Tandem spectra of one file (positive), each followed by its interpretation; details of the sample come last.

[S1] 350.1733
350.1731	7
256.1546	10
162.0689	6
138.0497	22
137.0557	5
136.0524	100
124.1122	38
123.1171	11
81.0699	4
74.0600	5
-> Candidate ion formulas, none certain: C15H29NO6P+, score 0.08. Small ions: 124.1122 C8H14N+, 123.1171 C9H15+, 74.0600 C3H8NO+. Retention time: 15.3 min.

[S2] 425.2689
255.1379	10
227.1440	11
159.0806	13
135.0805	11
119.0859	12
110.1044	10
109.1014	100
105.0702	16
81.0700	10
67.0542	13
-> Tentatively Apo-10a(2)-fucoxanthinal, CC(C=CC=O)=CC=CC=C(C)C=CC=C(C)C(=O)CC12OC1(C)CC(O)CC2(C)C or a related isomer (C27H36O4, [M+H]+). Class: Prenol lipids. Retention time: 15.4 min.
Chance of each structure for C27H36O4 [M+H]+: Apo-10a(2)-fucoxanthinal, CC(C=CC=O)=CC=CC=C(C)C=CC=C(C)C(=O)CC12OC1(C)CC(O)CC2(C)C, p=0.40; CC(C=CC=O)=CC=CC=C(C)C=CC=C(C)C(=O)CC(=O)C1(C)CC(O)CC1(C)C (in silico), p=0.05; not listed, p=0.55
Peaks: m/z 67.0542 C5H7+; m/z 81.0700 C6H9+; m/z 105.0702 C8H9+; m/z 109.1014 C8H13+; m/z 119.0859 C9H11+; m/z 135.0805 C9H11O+; m/z 159.0806 C11H11O+; m/z 227.1440 C16H19O+; m/z 255.1379 C17H19O2+

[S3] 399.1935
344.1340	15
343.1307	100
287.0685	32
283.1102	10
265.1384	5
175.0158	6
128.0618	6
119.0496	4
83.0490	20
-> Candidate ion formulas, none certain: C20H32O6P+, score 0.60; C25H28NaO3+, score 0.19. Top candidate: [M+H]+ of C20H31O6P. If C20H32O6P+: fragments: 343.1307 C16H24O6P+, 287.0685 C12H16O6P+, 283.1102 C14H20O4P+, 175.0158 C6H8O4P+, 83.0490 C5H7O+. Neutral losses: C4H8 to 343.1307. Retention time: 15.5 min.

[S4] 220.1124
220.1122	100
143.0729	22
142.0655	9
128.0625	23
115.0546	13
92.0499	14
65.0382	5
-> Likely N-phenyl-2H-naphthalen-1-imine, C1=Cc2ccccc2C(=Nc2ccccc2)C1 (C16H13N, [M+H]+). Class: Naphthalenes. Retention time: 15.6 min.
Chance of each structure for C16H13N [M+H]+: N-phenyl-2H-naphthalen-1-imine, C1=Cc2ccccc2C(=Nc2ccccc2)C1, p=0.71; N-phenyl-1H-naphthalen-2-imine, C1=Cc2ccccc2CC1=Nc1ccccc1, p=0.06; not listed, p=0.23
Peaks: m/z 65.0382 C5H5+; m/z 92.0499 C6H6N+; m/z 115.0546 C9H7+; m/z 128.0625 C10H8+•; m/z 142.0655 C10H8N+ (*N=C1CC=Cc2ccccc21); m/z 143.0729 C10H9N+•; m/z 220.1122 precursor

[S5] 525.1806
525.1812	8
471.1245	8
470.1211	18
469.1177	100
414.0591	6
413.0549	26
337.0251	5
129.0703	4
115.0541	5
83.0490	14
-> Best ion formula, uncertain: C25H35O8P2+. A better scan would help confirm this. Retention time: 16.0 min.
Chance of each structure for C25H34O8P2 [M+H]+: CC(C)(C)c1ccc(OP2(=O)OCC3(CO2)COP(=O)(Oc2ccc(C(C)(C)C)cc2)OC3)cc1 (in silico), p=0.08; CC(C)(C)c1ccccc1OP1(=O)OCC2(CO1)COP(=O)(Oc1ccccc1C(C)(C)C)OC2 (in silico), p=0.03; not listed, p=0.89
Peaks: m/z 83.0490 C5H7O+; m/z 115.0541 C9H7+; m/z 129.0703 C10H9+; m/z 337.0251 C11H15O8P2+; m/z 413.0549 C17H19O8P2+; m/z 469.1177 C21H27O8P2+; m/z 525.1812 precursor

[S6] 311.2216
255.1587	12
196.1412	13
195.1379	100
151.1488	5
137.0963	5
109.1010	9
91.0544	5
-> Ion C18H31O4+, likely [M+H]+ of C18H30O4; structure open. Retention time: 16.2 min.
Peaks: m/z 91.0544 C7H7+; m/z 109.1010 C8H13+; m/z 137.0963 C9H13O+; m/z 151.1488 C11H19+; m/z 195.1379 C12H19O2+; m/z 255.1587 C14H23O4+

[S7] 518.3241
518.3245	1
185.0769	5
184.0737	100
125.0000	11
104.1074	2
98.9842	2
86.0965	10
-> Ion C26H49NO7P+, likely [M+H]+ of C26H48NO7P; structure open. Class: Glycerophospholipids. Retention time: 16.4 min.
Peaks: m/z 86.0965 C5H12N+; m/z 125.0000 C2H6O4P+; m/z 184.0737 C5H15NO4P+; m/z 518.3245 precursor

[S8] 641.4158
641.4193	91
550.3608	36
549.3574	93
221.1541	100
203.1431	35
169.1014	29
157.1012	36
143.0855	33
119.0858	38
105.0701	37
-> Candidate ion formulas, none certain: C37H57N2O7+, score 0.20. Small ions: 169.1014 C13H13+, 157.1012 C12H13+, 143.0855 C11H11+, 119.0858 C9H11+, 105.0701 C8H9+. Retention time: 16.6 min.

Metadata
Source: Pseudo-nitzschia multistriata
Acquired on: Bruker Daltonics maXis series
Study design: The marine diatom Pseudo-nitzschia multistriata was studied during sexual reproduction. Vegetative monocultures of two opposite mating types were compared with mixed cultures (cross) at three harvest times. Cell extracts were profiled by untargeted LC-MS/MS.
Sample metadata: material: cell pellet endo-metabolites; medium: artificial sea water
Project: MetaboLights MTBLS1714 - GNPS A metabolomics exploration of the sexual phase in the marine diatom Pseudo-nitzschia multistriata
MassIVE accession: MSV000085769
